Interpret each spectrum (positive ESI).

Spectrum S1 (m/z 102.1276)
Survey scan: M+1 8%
> 25 % at m/z 43.0541 [C3H7+] / 56.0493 / 60.0807 [C3H10N+] / 102.1277 [precursor].
Annotation: The ion is C6H16N+. Likely class: Organonitrogen compounds. It comes off at 19.7 min. Collision energy 50.

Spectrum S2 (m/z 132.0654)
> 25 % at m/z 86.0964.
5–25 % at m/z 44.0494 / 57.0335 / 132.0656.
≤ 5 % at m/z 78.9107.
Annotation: The ion is C5H10NO3+. This ion alone may not settle the call. Much of the strong signal is not assigned to this ion. The spectrum may be mixed. It comes off at 19.7 min. Collision energy 50.

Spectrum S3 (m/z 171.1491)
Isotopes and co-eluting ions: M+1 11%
> 25 % at m/z 46.0650 [C2H8N+] / 72.0437 [C3H6NO+] / 89.0708 [C3H9N2O+] / 91.9529.
Annotation: C9H19N2O+; most likely C9H18N2O as [M+H]+. No structure assigned. It comes off at 19.7 min. Collision energy 50.
Candidates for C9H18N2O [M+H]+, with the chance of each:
  1-Cyclohexyl-3-ethylurea, CCNC(=O)NC1CCCCC1 0.09
  3-Cyclohexyl-1,1-dimethylurea, CN(C)C(=O)NC1CCCCC1 0.05
  something else 0.86

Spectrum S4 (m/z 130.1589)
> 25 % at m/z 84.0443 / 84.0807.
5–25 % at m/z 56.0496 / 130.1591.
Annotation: Best ion formula, uncertain: C8H20N+. Much of the strong signal is not assigned to this ion. The spectrum may be mixed. It comes off at 19.7 min. Collision energy 50.

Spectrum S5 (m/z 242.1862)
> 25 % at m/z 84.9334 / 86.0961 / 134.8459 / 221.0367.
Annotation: The ion is C12H24N3O2+. A better scan would help confirm this. Much of the strong signal is not assigned to this ion. The spectrum may be mixed. It comes off at 19.7 min. Collision energy 50.

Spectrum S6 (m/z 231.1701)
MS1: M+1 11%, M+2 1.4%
> 25 % at m/z 72.0807 [C4H10N+] / 86.0963 [C5H12N+].
5–25 % at m/z 55.0542 [C4H7+] / 156.1182 / 183.2132 / 214.8432.
Annotation: Tentatively ValylIsoleucine, CCC(C)C(NC(=O)C(N)C(C)C)C(=O)O or a related isomer (C11H22N2O3, [M+H]+). Likely class: Carboxylic acids and derivatives. It comes off at 19.7 min. Collision energy 50.

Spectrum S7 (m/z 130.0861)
> 25 % at m/z 84.0443 [C4H6NO+] / 84.0806 [C5H10N+].
5–25 % at m/z 56.0495 [C3H6N+] / 130.0865 [precursor].
Annotation: Tentatively Pipecolic acid, O=C(O)C1CCCCN1 (C6H11NO2, [M+H]+). Likely class: Carboxylic acids and derivatives. The spectrum may be mixed. It comes off at 19.7 min. Collision energy 50.
Candidates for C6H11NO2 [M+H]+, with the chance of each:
  Pipecolic acid, O=C(O)C1CCCCN1 0.69
  something else 0.31

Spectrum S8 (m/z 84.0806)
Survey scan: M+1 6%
> 25 % at m/z 56.0495 [C3H6N+] / 84.0808 [precursor].
5–25 % at m/z 41.0386 [C3H5+] / 62.9710 / 75.0129.
Annotation: C5H10N+; most likely C5H9N as [M+H]+. No structure assigned. It comes off at 19.7 min. Collision energy 50.
Candidates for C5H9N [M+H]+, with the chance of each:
  Pentanenitrile, CCCCC#N 0.25
  2-Methylbutyronitrile, CCC(C)C#N 0.03
  something else 0.72

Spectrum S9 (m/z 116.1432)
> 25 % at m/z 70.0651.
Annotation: Best ion formula, uncertain: C7H18N+. Much of the strong signal is not assigned to this ion. The spectrum may be mixed. It comes off at 19.7 min. Collision energy 50.

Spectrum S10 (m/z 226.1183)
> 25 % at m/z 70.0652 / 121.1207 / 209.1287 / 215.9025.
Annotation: The ion is C10H16N3O3+. This ion alone may not settle the call. Much of the strong signal is not assigned to this ion. The spectrum may be mixed. It comes off at 19.7 min. Collision energy 50.

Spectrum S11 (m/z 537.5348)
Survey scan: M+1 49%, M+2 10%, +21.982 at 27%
> 25 % at m/z 282.2789 [C18H36NO+].
5–25 % at m/z 57.0699 [C4H9+] / 147.0809 [C10H11O+] / 281.2943 [C18H37N2+] / 299.3070.
Annotation: Tentatively N-[2-(hexadecanoylamino)ethyl]hexadecanamide, CCCCCCCCCCCCCCCC(=O)NCCNC(=O)CCCCCCCCCCCCCCC or a related isomer (C34H68N2O2, [M+H]+). Likely class: Fatty Acyls. It comes off at 19.8 min. Collision energy 50.
Candidates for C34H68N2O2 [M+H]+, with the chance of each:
  N-[2-(hexadecanoylamino)ethyl]hexadecanamide, CCCCCCCCCCCCCCCC(=O)NCCNC(=O)CCCCCCCCCCCCCCC 0.42
  something else 0.58

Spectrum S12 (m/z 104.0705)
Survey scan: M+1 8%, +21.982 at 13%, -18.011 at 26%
> 25 % at m/z 56.0495 [C3H6N+] / 60.0810 [C3H10N+] / 61.0107.
Annotation: C4H10NO2+; most likely C4H9NO2 as [M+H]+. No structure assigned. It comes off at 19.8 min. Collision energy 50.
Candidates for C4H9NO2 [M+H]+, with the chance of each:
  (3-aminooxetan-3-yl)methanol, NC1(CO)COC1 0.11
  something else 0.89

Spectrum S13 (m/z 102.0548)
> 25 % at m/z 41.0385 [C3H5+] / 43.0542 [C3H7+] / 56.0494 [C3H6N+] / 60.0809.
5–25 % at m/z 71.8951.
Annotation: The ion is C4H8NO2+. May be an in-source fragment. The spectrum may be mixed. It comes off at 19.8 min. Collision energy 50.

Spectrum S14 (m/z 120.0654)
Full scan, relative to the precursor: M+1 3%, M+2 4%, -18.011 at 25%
> 25 % at m/z 56.0494 [C3H6N+] / 74.0599 [C3H8NO+] / 103.0540.
5–25 % at m/z 47.0255 / 93.0702 / 102.0548 [C4H8NO2+].
Annotation: The ion is C4H10NO3+. Likely class: Carboxylic acids and derivatives. It comes off at 19.8 min. Collision energy 50.

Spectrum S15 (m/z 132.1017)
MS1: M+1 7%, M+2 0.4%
> 25 % at m/z 86.0963 [C5H12N+].
5–25 % at m/z 44.0494 [C2H6N+] / 57.0335 [C3H5O+] / 69.0697 [C5H9+].
≤ 5 % at m/z 132.1016 [precursor].
Annotation: Likely Leucine, CC(C)CC(N)C(=O)O or a close isomer (C6H13NO2, [M+H]+). Likely class: Carboxylic acids and derivatives. It comes off at 19.8 min. Collision energy 50.
Candidates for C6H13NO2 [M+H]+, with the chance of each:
  Leucine, CC(C)CC(N)C(=O)O 0.84
  something else 0.16

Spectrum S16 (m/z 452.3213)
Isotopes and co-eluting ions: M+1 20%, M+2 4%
> 25 % at m/z 55.0541 [C4H7+] / 57.0700 [C4H9+] / 89.0598 [C4H9O2+] / 155.0706 [C8H11O3+].
Annotation: Likely Bis[2-(2-butoxyethoxy)ethyl] hexandioate, CCCCOCCOCCOC(=O)CCCCC(=O)OCCOCCOCCCC or a close isomer (C22H42O8, [M+NH4]+). It comes off at 19.8 min. Collision energy 50.
Candidates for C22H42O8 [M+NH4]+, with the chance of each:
  Bis[2-(2-butoxyethoxy)ethyl] hexandioate, CCCCOCCOCCOC(=O)CCCCC(=O)OCCOCCOCCCC 0.37
  something else 0.63

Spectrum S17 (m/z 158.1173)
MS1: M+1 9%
> 25 % at m/z 69.0698 [C5H9+] / 70.0648 [C4H8N+] / 86.0958 [C5H12N+] / 112.1121 [C7H14N+].
Annotation: C8H16NO2+; most likely C8H15NO2 as [M+H]+. No structure assigned. It comes off at 19.8 min. Collision energy 50.
Candidates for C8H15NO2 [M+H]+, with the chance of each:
  2-hydroxy-1-piperidin-1-ylpropan-1-one, CC(O)C(=O)N1CCCCC1 0.16
  something else 0.84

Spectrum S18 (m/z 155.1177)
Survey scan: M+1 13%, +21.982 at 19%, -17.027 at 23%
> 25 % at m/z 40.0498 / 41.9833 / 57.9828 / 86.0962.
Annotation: The ion is C8H15N2O+. Much of the strong signal is not assigned to this ion. It comes off at 19.8 min. Collision energy 50.

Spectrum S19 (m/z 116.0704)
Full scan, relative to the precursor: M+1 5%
> 25 % at m/z 70.0650 [C4H8N+].
5–25 % at m/z 116.0704 [precursor].
Annotation: Tentatively Proline, O=C(O)C1CCCN1 or a related isomer (C5H9NO2, [M+H]+). Likely class: Carboxylic acids and derivatives. It comes off at 19.8 min. Collision energy 50.
Candidates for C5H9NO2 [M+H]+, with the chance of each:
  Proline, O=C(O)C1CCCN1 0.45
  something else 0.55

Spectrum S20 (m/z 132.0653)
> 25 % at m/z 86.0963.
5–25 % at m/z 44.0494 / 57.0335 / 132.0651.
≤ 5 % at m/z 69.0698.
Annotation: The ion is C5H10NO3+. Much of the strong signal is not assigned to this ion. The spectrum may be mixed. It comes off at 19.8 min. Collision energy 50.

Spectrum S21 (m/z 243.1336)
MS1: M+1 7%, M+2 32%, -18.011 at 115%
> 25 % at m/z 61.9697 / 78.0571 / 84.0806 [C5H10N+] / 86.0963 [C5H12N+] / 98.0967 [C6H12N+] / 130.0441 / 165.0439.
Annotation: The ion is C11H19N2O4+. A better scan would help confirm this. It comes off at 19.8 min. Collision energy 50.

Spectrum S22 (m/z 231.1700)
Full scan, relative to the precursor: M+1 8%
> 25 % at m/z 72.0807 [C4H10N+] / 86.0962 [C5H12N+].
5–25 % at m/z 55.0542 [C4H7+] / 96.0310 / 98.0359.
Annotation: C11H23N2O3+; most likely C11H22N2O3 as [M+H]+. No structure assigned. It comes off at 19.8 min. Collision energy 50.
Candidates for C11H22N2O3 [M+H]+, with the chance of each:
  Valylleucine, CC(C)CC(NC(=O)C(N)C(C)C)C(=O)O 0.18
  ValylIsoleucine, CCC(C)C(NC(=O)C(N)C(C)C)C(=O)O 0.06
  something else 0.76

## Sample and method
Instrument: Thermo Orbitrap Exploris 240
Sample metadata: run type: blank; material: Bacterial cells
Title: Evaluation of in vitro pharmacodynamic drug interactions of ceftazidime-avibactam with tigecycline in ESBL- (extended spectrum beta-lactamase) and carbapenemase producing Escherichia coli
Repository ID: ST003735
